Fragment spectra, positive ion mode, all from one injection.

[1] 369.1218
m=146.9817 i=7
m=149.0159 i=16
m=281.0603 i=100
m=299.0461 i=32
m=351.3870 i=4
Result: Reads as siloxane background ion. A better scan would help confirm this. Estimated probability 0.93. RT 3710 s.

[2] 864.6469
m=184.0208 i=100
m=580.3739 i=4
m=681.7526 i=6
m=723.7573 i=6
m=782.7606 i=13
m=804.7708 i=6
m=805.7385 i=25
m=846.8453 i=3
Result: Ion formula probably C50H91NO8P+. RT 3793 s.

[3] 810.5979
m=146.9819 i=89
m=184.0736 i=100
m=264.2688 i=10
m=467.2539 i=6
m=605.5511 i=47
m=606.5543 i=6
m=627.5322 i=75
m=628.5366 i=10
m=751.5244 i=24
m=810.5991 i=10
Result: Ion formula probably C44H86NNaO8P+. A better scan would help confirm this. Estimated probability 0.87. RT 3763 s.
Peak assignments: 146.9819 = C2H5NaO4P+ | 264.2688 = C18H34N+ | 467.2539 = C23H41NaO6P+ | 751.5244 = C41H77NaO8P+ (C3H9N lost) | 810.5991 = precursor

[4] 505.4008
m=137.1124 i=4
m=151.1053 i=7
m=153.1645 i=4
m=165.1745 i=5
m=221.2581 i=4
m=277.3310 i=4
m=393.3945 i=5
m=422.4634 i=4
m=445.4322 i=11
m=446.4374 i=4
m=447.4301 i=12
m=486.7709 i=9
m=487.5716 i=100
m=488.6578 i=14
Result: Ion formula probably C30H53N2O4+. A better scan would help confirm this. Much of the strong signal is not assigned to this ion. RT 3720 s.

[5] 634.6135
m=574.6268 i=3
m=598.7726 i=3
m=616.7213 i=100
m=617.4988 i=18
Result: The ion is C41H80NO3+. A better scan would help confirm this. Much of the strong signal is not assigned to this ion. RT 3766 s.

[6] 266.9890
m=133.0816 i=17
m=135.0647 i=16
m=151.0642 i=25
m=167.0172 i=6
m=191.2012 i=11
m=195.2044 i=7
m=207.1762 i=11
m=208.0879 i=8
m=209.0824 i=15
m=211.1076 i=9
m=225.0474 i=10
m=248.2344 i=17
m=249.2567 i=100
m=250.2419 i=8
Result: Reads as inorganic or metal-containing ion. A better scan would help confirm this. Estimated probability 0.78. RT 3792 s.

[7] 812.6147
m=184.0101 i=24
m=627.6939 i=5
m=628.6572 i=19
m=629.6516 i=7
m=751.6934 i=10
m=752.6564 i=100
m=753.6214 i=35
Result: The ion is C46H87NO8P+. A better scan would help confirm this. Much of the strong signal is not assigned to this ion. RT 3773 s.

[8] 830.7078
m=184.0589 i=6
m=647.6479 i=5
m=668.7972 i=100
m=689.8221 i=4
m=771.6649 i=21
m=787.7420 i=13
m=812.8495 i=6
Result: Ion formula probably C48H96NO9+. A better scan would help confirm this. Much of the strong signal is not assigned to this ion. RT 3749 s.

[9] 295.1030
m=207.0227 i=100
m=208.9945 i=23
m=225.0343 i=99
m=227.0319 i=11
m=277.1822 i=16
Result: Reads as siloxane background ion. A better scan would help confirm this. Estimated probability 0.93. RT 3711 s.

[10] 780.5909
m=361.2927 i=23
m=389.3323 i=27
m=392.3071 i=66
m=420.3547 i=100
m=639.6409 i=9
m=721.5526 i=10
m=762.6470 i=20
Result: The ion is C45H83NO7P+. A better scan would help confirm this. RT 3726 s.

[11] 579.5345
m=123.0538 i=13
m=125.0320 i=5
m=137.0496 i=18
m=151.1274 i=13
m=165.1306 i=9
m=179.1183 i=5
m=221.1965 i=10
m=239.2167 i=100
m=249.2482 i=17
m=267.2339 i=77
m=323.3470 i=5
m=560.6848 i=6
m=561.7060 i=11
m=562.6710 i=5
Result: The ion is C37H71O4+. A better scan would help confirm this. RT 3798 s.

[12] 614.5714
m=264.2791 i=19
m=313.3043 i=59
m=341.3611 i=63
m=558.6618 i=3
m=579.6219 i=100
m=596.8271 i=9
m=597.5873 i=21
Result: The ion is C37H76NO5+. A better scan would help confirm this. Much of the strong signal is not assigned to this ion. RT 3796 s.

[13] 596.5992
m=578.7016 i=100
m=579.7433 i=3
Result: The ion is C38H78NO3+. A better scan would help confirm this. Much of the strong signal is not assigned to this ion. RT 3754 s.

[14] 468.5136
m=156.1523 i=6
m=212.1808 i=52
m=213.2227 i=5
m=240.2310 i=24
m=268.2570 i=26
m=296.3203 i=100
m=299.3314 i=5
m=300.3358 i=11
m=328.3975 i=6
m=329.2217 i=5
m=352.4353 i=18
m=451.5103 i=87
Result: Ion formula probably C31H66NO+. A better scan would help confirm this. RT 3778 s.

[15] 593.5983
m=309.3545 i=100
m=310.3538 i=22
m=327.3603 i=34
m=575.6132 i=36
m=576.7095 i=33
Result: The ion is C38H77N2O2+. A better scan would help confirm this. RT 3775 s.

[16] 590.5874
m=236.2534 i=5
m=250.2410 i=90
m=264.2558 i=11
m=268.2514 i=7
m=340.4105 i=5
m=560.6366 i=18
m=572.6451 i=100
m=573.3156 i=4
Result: Ion formula probably C39H76NO2+. Much of the strong signal is not assigned to this ion. RT 3770 s.

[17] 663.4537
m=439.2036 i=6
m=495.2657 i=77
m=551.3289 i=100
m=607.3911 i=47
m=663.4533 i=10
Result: [M+H]+ of C42H63O4P, probably Tris(2,4-di-tert-butylphenyl)phosphate, CC(C)(C)c1ccc(OP(=O)(Oc2ccc(C(C)(C)C)cc2C(C)(C)C)Oc2ccc(C(C)(C)C)cc2C(C)(C)C)c(C(C)(C)C)c1. Estimated probability 0.80. RT 3767 s.
Ranked candidates for C42H63O4P [M+H]+: Tris(2,4-di-tert-butylphenyl)phosphate, CC(C)(C)c1ccc(OP(=O)(Oc2ccc(C(C)(C)C)cc2C(C)(C)C)Oc2ccc(C(C)(C)C)cc2C(C)(C)C)c(C(C)(C)C)c1, p=0.80 | tris(3,5-ditert-butylphenyl) phosphate, CC(C)(C)c1cc(OP(=O)(Oc2cc(C(C)(C)C)cc(C(C)(C)C)c2)Oc2cc(C(C)(C)C)cc(C(C)(C)C)c2)cc(C(C)(C)C)c1, p=0.04 | not listed, p=0.16
Peak assignments: 439.2036 = C26H32O4P+ | 495.2657 = C30H40O4P+ | 551.3289 = C34H48O4P+ | 607.3911 = C38H56O4P+ (C4H8 lost) | 663.4533 = precursor

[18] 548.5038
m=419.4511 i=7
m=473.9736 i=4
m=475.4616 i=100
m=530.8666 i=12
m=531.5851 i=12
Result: Ion formula probably C35H66NO3+. A better scan would help confirm this. Much of the strong signal is not assigned to this ion. RT 3731 s.

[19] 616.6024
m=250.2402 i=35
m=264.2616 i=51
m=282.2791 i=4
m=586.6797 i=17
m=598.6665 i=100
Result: The ion is C41H78NO2+. A better scan would help confirm this. Much of the strong signal is not assigned to this ion. RT 3765 s.

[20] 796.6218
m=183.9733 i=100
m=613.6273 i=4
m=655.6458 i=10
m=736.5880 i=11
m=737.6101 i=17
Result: Ion formula probably C46H87NO7P+. A better scan would help confirm this. Much of the strong signal is not assigned to this ion. RT 3722 s.

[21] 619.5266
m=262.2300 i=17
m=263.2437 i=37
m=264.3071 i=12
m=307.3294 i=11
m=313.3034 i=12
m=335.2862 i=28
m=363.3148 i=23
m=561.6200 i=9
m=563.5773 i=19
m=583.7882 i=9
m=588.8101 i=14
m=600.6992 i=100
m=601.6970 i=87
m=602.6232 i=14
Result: The ion is C37H72NaO5+. A better scan would help confirm this. RT 3801 s.

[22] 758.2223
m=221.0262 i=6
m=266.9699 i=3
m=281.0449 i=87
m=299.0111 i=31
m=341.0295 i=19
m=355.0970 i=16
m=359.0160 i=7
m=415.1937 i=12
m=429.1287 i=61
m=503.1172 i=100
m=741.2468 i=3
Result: Reads as siloxane background ion. A better scan would help confirm this. Estimated probability 0.93. RT 3802 s.

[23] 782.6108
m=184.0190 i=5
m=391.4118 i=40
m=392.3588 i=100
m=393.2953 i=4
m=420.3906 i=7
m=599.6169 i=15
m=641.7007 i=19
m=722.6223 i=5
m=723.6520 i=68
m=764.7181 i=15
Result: The ion is C45H85NO7P+. A better scan would help confirm this. Much of the strong signal is not assigned to this ion. RT 3777 s.

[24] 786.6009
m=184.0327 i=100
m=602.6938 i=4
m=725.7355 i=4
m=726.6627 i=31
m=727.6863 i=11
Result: Ion formula probably C44H85NO8P+. A better scan would help confirm this. RT 3757 s.

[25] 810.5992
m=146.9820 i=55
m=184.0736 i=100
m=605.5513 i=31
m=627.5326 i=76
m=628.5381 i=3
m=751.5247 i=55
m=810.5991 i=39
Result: A weak lead: PC 38:4, C46H84NO8P, [M+H]+. A better scan would help confirm this. Estimated probability 0.61. RT 3699 s.
Peak assignments: 184.0736 = C5H15NO4P+ | 605.5513 = C39H73O4+ | 627.5326 = C41H71O4+ | 751.5247 = C43H76O8P+ (C3H9N lost) | 810.5991 = precursor

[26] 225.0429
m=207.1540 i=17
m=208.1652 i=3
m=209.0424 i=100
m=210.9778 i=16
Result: Reads as siloxane background ion. A better scan would help confirm this. Estimated probability 0.93. RT 3704 s.

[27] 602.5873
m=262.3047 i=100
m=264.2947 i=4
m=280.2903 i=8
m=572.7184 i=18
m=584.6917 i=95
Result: The ion is C40H76NO2+. A better scan would help confirm this. Much of the strong signal is not assigned to this ion. RT 3725 s.

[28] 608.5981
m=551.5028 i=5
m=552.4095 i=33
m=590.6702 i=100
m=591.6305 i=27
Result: Ion formula probably C39H78NO3+. This ion alone may not settle the call. Much of the strong signal is not assigned to this ion. RT 3774 s.

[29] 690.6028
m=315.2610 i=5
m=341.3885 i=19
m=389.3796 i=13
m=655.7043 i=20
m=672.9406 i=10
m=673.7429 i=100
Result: The ion is C43H80NO5+. A better scan would help confirm this. Much of the strong signal is not assigned to this ion. RT 3799 s.

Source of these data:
Organism or sample type: Homo sapiens
Mass spectrometer: LTQ Orbitrap Velos
Study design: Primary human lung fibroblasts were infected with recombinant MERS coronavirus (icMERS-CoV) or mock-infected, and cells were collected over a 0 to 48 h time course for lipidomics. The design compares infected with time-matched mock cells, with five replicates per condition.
Treatment: icMERS-CoV infection
Method: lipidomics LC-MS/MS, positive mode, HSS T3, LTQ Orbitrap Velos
Material: primary lung fibroblasts
Time: 0 h
Title: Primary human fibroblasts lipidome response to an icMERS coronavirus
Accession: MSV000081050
